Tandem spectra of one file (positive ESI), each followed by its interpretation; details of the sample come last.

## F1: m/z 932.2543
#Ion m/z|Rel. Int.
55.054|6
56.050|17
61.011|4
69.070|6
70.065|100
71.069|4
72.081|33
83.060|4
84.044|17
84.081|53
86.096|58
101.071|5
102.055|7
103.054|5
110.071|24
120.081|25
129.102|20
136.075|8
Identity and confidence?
By mass alone: 136.075 C8H10NO+, 129.102 C6H13N2O+, 120.081 C8H10N+, 110.071 C5H8N3+, 102.055 C4H8NO2+, 86.096 C5H12N+, 84.081 C5H10N+, 84.044 C4H6NO+, 72.081 C4H10N+, 70.065 C4H8N+, 69.070 C5H9+, 56.050 C3H6N+, 55.054 C4H7+. Possible markers: 120.081 (phenylalanine immonium), 110.071 (histidine immonium), 86.096 (leucine or isoleucine immonium). RT 313 s.

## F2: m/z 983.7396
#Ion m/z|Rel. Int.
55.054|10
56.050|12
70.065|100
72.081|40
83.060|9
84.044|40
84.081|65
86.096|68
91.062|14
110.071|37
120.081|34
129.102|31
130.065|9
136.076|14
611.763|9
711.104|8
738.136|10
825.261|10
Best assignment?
By mass alone: 136.076 C8H10NO+, 130.065 C9H8N+, 129.102 C6H13N2O+, 120.081 C8H10N+, 110.071 C5H8N3+, 86.096 C5H12N+, 84.081 C5H10N+, 84.044 C4H6NO+, 83.060 C4H7N2+, 72.081 C4H10N+, 70.065 C4H8N+, 56.050 C3H6N+, 55.054 C4H7+. Possible markers: 120.081 (phenylalanine immonium), 110.071 (histidine immonium), 86.096 (leucine or isoleucine immonium). RT 305 s.

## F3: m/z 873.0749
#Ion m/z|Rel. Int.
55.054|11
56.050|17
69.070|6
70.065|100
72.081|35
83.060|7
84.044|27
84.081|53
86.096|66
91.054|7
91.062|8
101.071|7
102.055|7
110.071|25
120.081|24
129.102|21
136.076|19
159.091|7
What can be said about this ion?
By mass alone: 159.091 C10H11N2+, 136.076 C8H10NO+, 120.081 C8H10N+, 110.071 C5H8N3+, 102.055 C4H8NO2+, 101.071 C4H9N2O+, 91.054 C7H7+, 86.096 C5H12N+, 84.081 C5H10N+, 84.044 C4H6NO+, 83.060 C4H7N2+, 72.081 C4H10N+, 70.065 C4H8N+, 69.070 C5H9+, 56.050 C3H6N+, 55.054 C4H7+. Possible markers: 136.076 (tyrosine immonium), 120.081 (phenylalanine immonium), 110.071 (histidine immonium). RT 310 s.

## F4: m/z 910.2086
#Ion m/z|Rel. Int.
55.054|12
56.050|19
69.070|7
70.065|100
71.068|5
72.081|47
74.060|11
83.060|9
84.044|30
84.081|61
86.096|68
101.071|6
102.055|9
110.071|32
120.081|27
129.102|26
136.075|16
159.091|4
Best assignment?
By mass alone: 129.102 C6H13N2O+, 120.081 C8H10N+, 110.071 C5H8N3+, 102.055 C4H8NO2+, 101.071 C4H9N2O+, 86.096 C5H12N+, 84.081 C5H10N+, 84.044 C4H6NO+, 83.060 C4H7N2+, 74.060 C3H8NO+, 72.081 C4H10N+, 70.065 C4H8N+, 69.070 C5H9+, 56.050 C3H6N+, 55.054 C4H7+. Possible markers: 120.081 (phenylalanine immonium), 110.071 (histidine immonium), 86.096 (leucine or isoleucine immonium). RT 310 s.

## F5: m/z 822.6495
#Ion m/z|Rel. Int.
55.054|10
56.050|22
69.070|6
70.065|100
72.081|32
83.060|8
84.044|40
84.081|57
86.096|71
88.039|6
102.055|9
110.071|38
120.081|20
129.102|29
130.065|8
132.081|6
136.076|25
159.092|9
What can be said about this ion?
By mass alone: 159.092 C10H11N2+, 136.076 C8H10NO+, 132.081 C9H10N+, 130.065 C9H8N+, 129.102 C6H13N2O+, 120.081 C8H10N+, 110.071 C5H8N3+, 102.055 C4H8NO2+, 88.039 C3H6NO2+, 86.096 C5H12N+, 84.081 C5H10N+, 84.044 C4H6NO+, 83.060 C4H7N2+, 72.081 C4H10N+, 70.065 C4H8N+, 69.070 C5H9+, 56.050 C3H6N+, 55.054 C4H7+. Possible markers: 136.076 (tyrosine immonium), 120.081 (phenylalanine immonium), 110.071 (histidine immonium). RT 306 s.

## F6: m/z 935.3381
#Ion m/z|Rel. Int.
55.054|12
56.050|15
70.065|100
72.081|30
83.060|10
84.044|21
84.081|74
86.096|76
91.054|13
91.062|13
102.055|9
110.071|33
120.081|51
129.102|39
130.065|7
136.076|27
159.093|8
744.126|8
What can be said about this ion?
By mass alone: 136.076 C8H10NO+, 130.065 C9H8N+, 129.102 C6H13N2O+, 120.081 C8H10N+, 110.071 C5H8N3+, 102.055 C4H8NO2+, 91.054 C7H7+, 86.096 C5H12N+, 84.081 C5H10N+, 84.044 C4H6NO+, 83.060 C4H7N2+, 72.081 C4H10N+, 70.065 C4H8N+, 56.050 C3H6N+, 55.054 C4H7+. Possible markers: 136.076 (tyrosine immonium), 120.081 (phenylalanine immonium), 110.071 (histidine immonium). RT 317 s.

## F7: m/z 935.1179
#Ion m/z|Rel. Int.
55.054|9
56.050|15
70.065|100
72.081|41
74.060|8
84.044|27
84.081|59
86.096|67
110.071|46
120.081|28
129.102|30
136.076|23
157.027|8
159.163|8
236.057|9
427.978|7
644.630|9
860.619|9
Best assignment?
By mass alone: 136.076 C8H10NO+, 129.102 C6H13N2O+, 120.081 C8H10N+, 110.071 C5H8N3+, 86.096 C5H12N+, 84.081 C5H10N+, 84.044 C4H6NO+, 74.060 C3H8NO+, 72.081 C4H10N+, 70.065 C4H8N+, 56.050 C3H6N+, 55.054 C4H7+. Possible markers: 136.076 (tyrosine immonium), 120.081 (phenylalanine immonium), 110.071 (histidine immonium). RT 309 s.

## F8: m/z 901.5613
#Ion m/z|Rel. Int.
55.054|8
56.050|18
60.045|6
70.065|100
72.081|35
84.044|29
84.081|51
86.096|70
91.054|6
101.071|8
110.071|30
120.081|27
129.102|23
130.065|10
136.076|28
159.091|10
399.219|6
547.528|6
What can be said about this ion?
By mass alone: 159.091 C10H11N2+, 136.076 C8H10NO+, 130.065 C9H8N+, 129.102 C6H13N2O+, 120.081 C8H10N+, 110.071 C5H8N3+, 101.071 C4H9N2O+, 91.054 C7H7+, 86.096 C5H12N+, 84.081 C5H10N+, 84.044 C4H6NO+, 72.081 C4H10N+, 70.065 C4H8N+, 60.045 C2H6NO+, 56.050 C3H6N+, 55.054 C4H7+. Possible markers: 136.076 (tyrosine immonium), 120.081 (phenylalanine immonium), 110.071 (histidine immonium). RT 304 s.

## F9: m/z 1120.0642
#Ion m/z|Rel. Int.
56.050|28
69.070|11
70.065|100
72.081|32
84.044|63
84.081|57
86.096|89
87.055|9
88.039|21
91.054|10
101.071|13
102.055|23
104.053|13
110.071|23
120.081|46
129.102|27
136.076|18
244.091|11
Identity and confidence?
By mass alone: 136.076 C8H10NO+, 129.102 C6H13N2O+, 120.081 C8H10N+, 110.071 C5H8N3+, 102.055 C4H8NO2+, 101.071 C4H9N2O+, 91.054 C7H7+, 88.039 C3H6NO2+, 87.055 C3H7N2O+, 86.096 C5H12N+, 84.081 C5H10N+, 84.044 C4H6NO+, 72.081 C4H10N+, 70.065 C4H8N+, 69.070 C5H9+, 56.050 C3H6N+. Possible markers: 136.076 (tyrosine immonium), 120.081 (phenylalanine immonium), 110.071 (histidine immonium). RT 318 s.

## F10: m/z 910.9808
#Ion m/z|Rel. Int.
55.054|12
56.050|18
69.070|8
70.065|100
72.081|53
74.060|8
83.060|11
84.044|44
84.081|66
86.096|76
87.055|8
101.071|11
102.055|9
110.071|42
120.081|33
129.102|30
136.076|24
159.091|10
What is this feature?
By mass alone: 136.076 C8H10NO+, 129.102 C6H13N2O+, 120.081 C8H10N+, 110.071 C5H8N3+, 102.055 C4H8NO2+, 101.071 C4H9N2O+, 87.055 C3H7N2O+, 86.096 C5H12N+, 84.081 C5H10N+, 84.044 C4H6NO+, 83.060 C4H7N2+, 74.060 C3H8NO+, 72.081 C4H10N+, 70.065 C4H8N+, 69.070 C5H9+, 56.050 C3H6N+, 55.054 C4H7+. Possible markers: 136.076 (tyrosine immonium), 120.081 (phenylalanine immonium), 110.071 (histidine immonium). RT 308 s.

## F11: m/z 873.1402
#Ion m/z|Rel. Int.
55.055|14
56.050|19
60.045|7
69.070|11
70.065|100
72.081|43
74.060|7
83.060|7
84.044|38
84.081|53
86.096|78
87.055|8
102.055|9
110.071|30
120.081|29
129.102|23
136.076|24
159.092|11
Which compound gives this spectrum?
By mass alone: 136.076 C8H10NO+, 129.102 C6H13N2O+, 120.081 C8H10N+, 110.071 C5H8N3+, 102.055 C4H8NO2+, 87.055 C3H7N2O+, 86.096 C5H12N+, 84.081 C5H10N+, 84.044 C4H6NO+, 83.060 C4H7N2+, 74.060 C3H8NO+, 72.081 C4H10N+, 70.065 C4H8N+, 69.070 C5H9+, 60.045 C2H6NO+, 56.050 C3H6N+, 55.055 C4H7+. Possible markers: 136.076 (tyrosine immonium), 120.081 (phenylalanine immonium), 110.071 (histidine immonium). RT 309 s.

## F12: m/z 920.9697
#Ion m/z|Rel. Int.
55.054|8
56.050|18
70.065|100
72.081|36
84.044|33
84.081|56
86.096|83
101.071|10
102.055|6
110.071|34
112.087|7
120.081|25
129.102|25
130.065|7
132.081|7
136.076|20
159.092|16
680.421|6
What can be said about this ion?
By mass alone: 159.092 C10H11N2+, 136.076 C8H10NO+, 132.081 C9H10N+, 130.065 C9H8N+, 129.102 C6H13N2O+, 120.081 C8H10N+, 110.071 C5H8N3+, 102.055 C4H8NO2+, 101.071 C4H9N2O+, 86.096 C5H12N+, 84.081 C5H10N+, 84.044 C4H6NO+, 72.081 C4H10N+, 70.065 C4H8N+, 56.050 C3H6N+, 55.054 C4H7+. Possible markers: 159.092 (tryptophan immonium), 136.076 (tyrosine immonium), 120.081 (phenylalanine immonium). RT 306 s.

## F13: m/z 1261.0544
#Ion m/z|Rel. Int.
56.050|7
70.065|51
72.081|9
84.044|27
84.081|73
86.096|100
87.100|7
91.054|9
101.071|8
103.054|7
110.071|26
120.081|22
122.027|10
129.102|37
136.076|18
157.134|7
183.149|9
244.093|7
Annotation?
By mass alone: 157.134 C8H17N2O+, 136.076 C8H10NO+, 129.102 C6H13N2O+, 120.081 C8H10N+, 110.071 C5H8N3+, 103.054 C8H7+, 101.071 C4H9N2O+, 91.054 C7H7+, 86.096 C5H12N+, 84.081 C5H10N+, 84.044 C4H6NO+, 72.081 C4H10N+, 70.065 C4H8N+, 56.050 C3H6N+. Possible markers: 136.076 (tyrosine immonium), 120.081 (phenylalanine immonium), 110.071 (histidine immonium). RT 325 s.

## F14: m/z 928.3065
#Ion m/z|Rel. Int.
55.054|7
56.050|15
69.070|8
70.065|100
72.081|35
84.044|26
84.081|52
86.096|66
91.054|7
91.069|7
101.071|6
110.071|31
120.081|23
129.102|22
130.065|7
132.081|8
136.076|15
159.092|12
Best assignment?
By mass alone: 159.092 C10H11N2+, 136.076 C8H10NO+, 132.081 C9H10N+, 130.065 C9H8N+, 129.102 C6H13N2O+, 120.081 C8H10N+, 110.071 C5H8N3+, 101.071 C4H9N2O+, 91.054 C7H7+, 86.096 C5H12N+, 84.081 C5H10N+, 84.044 C4H6NO+, 72.081 C4H10N+, 70.065 C4H8N+, 69.070 C5H9+, 56.050 C3H6N+, 55.054 C4H7+. Possible markers: 120.081 (phenylalanine immonium), 110.071 (histidine immonium), 86.096 (leucine or isoleucine immonium). RT 306 s.

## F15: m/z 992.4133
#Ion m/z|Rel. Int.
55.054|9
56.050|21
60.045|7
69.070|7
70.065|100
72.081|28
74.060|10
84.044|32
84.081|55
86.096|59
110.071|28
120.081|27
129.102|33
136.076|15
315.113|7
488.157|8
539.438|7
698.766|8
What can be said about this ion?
By mass alone: 136.076 C8H10NO+, 129.102 C6H13N2O+, 120.081 C8H10N+, 110.071 C5H8N3+, 86.096 C5H12N+, 84.081 C5H10N+, 84.044 C4H6NO+, 74.060 C3H8NO+, 72.081 C4H10N+, 70.065 C4H8N+, 69.070 C5H9+, 60.045 C2H6NO+, 56.050 C3H6N+, 55.054 C4H7+. Possible markers: 136.076 (tyrosine immonium), 120.081 (phenylalanine immonium), 110.071 (histidine immonium). RT 312 s.

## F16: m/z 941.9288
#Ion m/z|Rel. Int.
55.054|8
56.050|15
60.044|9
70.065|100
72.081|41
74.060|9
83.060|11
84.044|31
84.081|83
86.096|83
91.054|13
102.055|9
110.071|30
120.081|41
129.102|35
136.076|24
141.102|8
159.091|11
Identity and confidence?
By mass alone: 159.091 C10H11N2+, 141.102 C7H13N2O+, 136.076 C8H10NO+, 129.102 C6H13N2O+, 120.081 C8H10N+, 110.071 C5H8N3+, 102.055 C4H8NO2+, 91.054 C7H7+, 86.096 C5H12N+, 84.081 C5H10N+, 84.044 C4H6NO+, 83.060 C4H7N2+, 74.060 C3H8NO+, 72.081 C4H10N+, 70.065 C4H8N+, 60.044 C2H6NO+, 56.050 C3H6N+, 55.054 C4H7+. Possible markers: 136.076 (tyrosine immonium), 120.081 (phenylalanine immonium), 110.071 (histidine immonium). RT 320 s.

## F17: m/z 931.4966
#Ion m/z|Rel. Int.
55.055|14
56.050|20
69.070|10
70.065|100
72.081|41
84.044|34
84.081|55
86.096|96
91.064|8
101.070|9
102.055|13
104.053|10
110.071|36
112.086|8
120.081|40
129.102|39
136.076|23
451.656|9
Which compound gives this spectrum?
By mass alone: 136.076 C8H10NO+, 129.102 C6H13N2O+, 120.081 C8H10N+, 110.071 C5H8N3+, 102.055 C4H8NO2+, 101.070 C4H9N2O+, 86.096 C5H12N+, 84.081 C5H10N+, 84.044 C4H6NO+, 72.081 C4H10N+, 70.065 C4H8N+, 69.070 C5H9+, 56.050 C3H6N+, 55.055 C4H7+. Possible markers: 136.076 (tyrosine immonium), 120.081 (phenylalanine immonium), 110.071 (histidine immonium). RT 305 s.

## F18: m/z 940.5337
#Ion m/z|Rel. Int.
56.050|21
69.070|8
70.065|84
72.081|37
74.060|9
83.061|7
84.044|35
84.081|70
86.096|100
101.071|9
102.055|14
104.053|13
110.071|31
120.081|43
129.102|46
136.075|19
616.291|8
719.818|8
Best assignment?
By mass alone: 136.075 C8H10NO+, 129.102 C6H13N2O+, 120.081 C8H10N+, 110.071 C5H8N3+, 102.055 C4H8NO2+, 101.071 C4H9N2O+, 86.096 C5H12N+, 84.081 C5H10N+, 84.044 C4H6NO+, 83.061 C4H7N2+, 74.060 C3H8NO+, 72.081 C4H10N+, 70.065 C4H8N+, 69.070 C5H9+, 56.050 C3H6N+. Possible markers: 136.075 (tyrosine immonium), 120.081 (phenylalanine immonium), 110.071 (histidine immonium). RT 320 s.

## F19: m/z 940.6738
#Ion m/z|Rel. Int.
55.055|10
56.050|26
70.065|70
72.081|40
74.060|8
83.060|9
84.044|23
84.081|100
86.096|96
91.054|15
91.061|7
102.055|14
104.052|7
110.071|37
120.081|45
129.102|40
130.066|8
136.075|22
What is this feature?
By mass alone: 136.075 C8H10NO+, 130.066 C9H8N+, 129.102 C6H13N2O+, 120.081 C8H10N+, 110.071 C5H8N3+, 102.055 C4H8NO2+, 91.054 C7H7+, 86.096 C5H12N+, 84.081 C5H10N+, 84.044 C4H6NO+, 83.060 C4H7N2+, 74.060 C3H8NO+, 72.081 C4H10N+, 70.065 C4H8N+, 56.050 C3H6N+, 55.055 C4H7+. Possible markers: 136.075 (tyrosine immonium), 120.081 (phenylalanine immonium), 110.071 (histidine immonium). RT 319 s.

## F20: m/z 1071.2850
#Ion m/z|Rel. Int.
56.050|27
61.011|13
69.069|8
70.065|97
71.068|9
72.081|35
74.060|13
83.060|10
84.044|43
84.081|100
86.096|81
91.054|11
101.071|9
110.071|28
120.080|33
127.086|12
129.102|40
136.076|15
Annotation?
By mass alone: 136.076 C8H10NO+, 129.102 C6H13N2O+, 120.080 C8H10N+, 110.071 C5H8N3+, 101.071 C4H9N2O+, 91.054 C7H7+, 86.096 C5H12N+, 84.081 C5H10N+, 84.044 C4H6NO+, 83.060 C4H7N2+, 74.060 C3H8NO+, 72.081 C4H10N+, 70.065 C4H8N+, 69.069 C5H9+, 56.050 C3H6N+. Possible markers: 120.080 (phenylalanine immonium), 110.071 (histidine immonium), 86.096 (leucine or isoleucine immonium). RT 318 s.

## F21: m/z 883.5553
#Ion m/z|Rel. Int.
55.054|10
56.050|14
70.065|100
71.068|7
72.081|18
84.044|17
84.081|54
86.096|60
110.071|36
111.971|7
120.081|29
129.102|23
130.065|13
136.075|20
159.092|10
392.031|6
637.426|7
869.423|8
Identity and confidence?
By mass alone: 159.092 C10H11N2+, 136.075 C8H10NO+, 130.065 C9H8N+, 129.102 C6H13N2O+, 120.081 C8H10N+, 110.071 C5H8N3+, 86.096 C5H12N+, 84.081 C5H10N+, 84.044 C4H6NO+, 72.081 C4H10N+, 70.065 C4H8N+, 56.050 C3H6N+, 55.054 C4H7+. Possible markers: 136.075 (tyrosine immonium), 120.081 (phenylalanine immonium), 110.071 (histidine immonium). RT 320 s.

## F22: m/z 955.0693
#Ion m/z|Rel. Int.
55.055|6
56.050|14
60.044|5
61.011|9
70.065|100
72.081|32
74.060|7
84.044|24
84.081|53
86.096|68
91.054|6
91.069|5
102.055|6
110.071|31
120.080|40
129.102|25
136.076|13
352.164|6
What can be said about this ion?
By mass alone: 136.076 C8H10NO+, 129.102 C6H13N2O+, 120.080 C8H10N+, 110.071 C5H8N3+, 102.055 C4H8NO2+, 91.054 C7H7+, 86.096 C5H12N+, 84.081 C5H10N+, 84.044 C4H6NO+, 74.060 C3H8NO+, 72.081 C4H10N+, 70.065 C4H8N+, 56.050 C3H6N+, 55.055 C4H7+. Possible markers: 120.080 (phenylalanine immonium), 110.071 (histidine immonium), 86.096 (leucine or isoleucine immonium). RT 314 s.

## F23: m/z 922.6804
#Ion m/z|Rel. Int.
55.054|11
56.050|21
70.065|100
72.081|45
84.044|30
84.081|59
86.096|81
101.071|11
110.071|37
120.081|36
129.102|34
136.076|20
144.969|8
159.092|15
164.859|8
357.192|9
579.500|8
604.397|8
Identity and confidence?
By mass alone: 159.092 C10H11N2+, 136.076 C8H10NO+, 129.102 C6H13N2O+, 120.081 C8H10N+, 110.071 C5H8N3+, 101.071 C4H9N2O+, 86.096 C5H12N+, 84.081 C5H10N+, 84.044 C4H6NO+, 72.081 C4H10N+, 70.065 C4H8N+, 56.050 C3H6N+, 55.054 C4H7+. Possible markers: 159.092 (tryptophan immonium), 136.076 (tyrosine immonium), 120.081 (phenylalanine immonium). RT 305 s.

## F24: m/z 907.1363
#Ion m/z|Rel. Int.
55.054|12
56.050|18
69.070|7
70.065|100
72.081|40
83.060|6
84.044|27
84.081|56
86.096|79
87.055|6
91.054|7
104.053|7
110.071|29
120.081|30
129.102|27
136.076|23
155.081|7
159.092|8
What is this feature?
By mass alone: 159.092 C10H11N2+, 155.081 C7H11N2O2+, 136.076 C8H10NO+, 129.102 C6H13N2O+, 120.081 C8H10N+, 110.071 C5H8N3+, 91.054 C7H7+, 87.055 C3H7N2O+, 86.096 C5H12N+, 84.081 C5H10N+, 84.044 C4H6NO+, 83.060 C4H7N2+, 72.081 C4H10N+, 70.065 C4H8N+, 69.070 C5H9+, 56.050 C3H6N+, 55.054 C4H7+. Possible markers: 136.076 (tyrosine immonium), 120.081 (phenylalanine immonium), 110.071 (histidine immonium). RT 305 s.

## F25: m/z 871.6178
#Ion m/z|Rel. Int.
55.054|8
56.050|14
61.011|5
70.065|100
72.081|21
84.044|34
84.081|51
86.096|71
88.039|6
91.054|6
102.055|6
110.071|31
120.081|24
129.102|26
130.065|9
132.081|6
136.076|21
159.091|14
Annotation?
By mass alone: 159.091 C10H11N2+, 136.076 C8H10NO+, 132.081 C9H10N+, 130.065 C9H8N+, 129.102 C6H13N2O+, 120.081 C8H10N+, 110.071 C5H8N3+, 102.055 C4H8NO2+, 91.054 C7H7+, 88.039 C3H6NO2+, 86.096 C5H12N+, 84.081 C5H10N+, 84.044 C4H6NO+, 72.081 C4H10N+, 70.065 C4H8N+, 56.050 C3H6N+, 55.054 C4H7+. Possible markers: 136.076 (tyrosine immonium), 120.081 (phenylalanine immonium), 110.071 (histidine immonium). RT 305 s.

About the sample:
Source: Mus musculus
Acquired on: Q Exactive
Study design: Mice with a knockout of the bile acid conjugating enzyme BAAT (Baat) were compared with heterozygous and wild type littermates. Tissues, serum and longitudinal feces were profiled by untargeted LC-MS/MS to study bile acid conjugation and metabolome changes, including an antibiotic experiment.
Extract: 70% methanol
Material: feces
Genotype: Baat knockout
Study: BAAT knockout mouse metabolome
Tags: Mouse, bile acid, BAAT
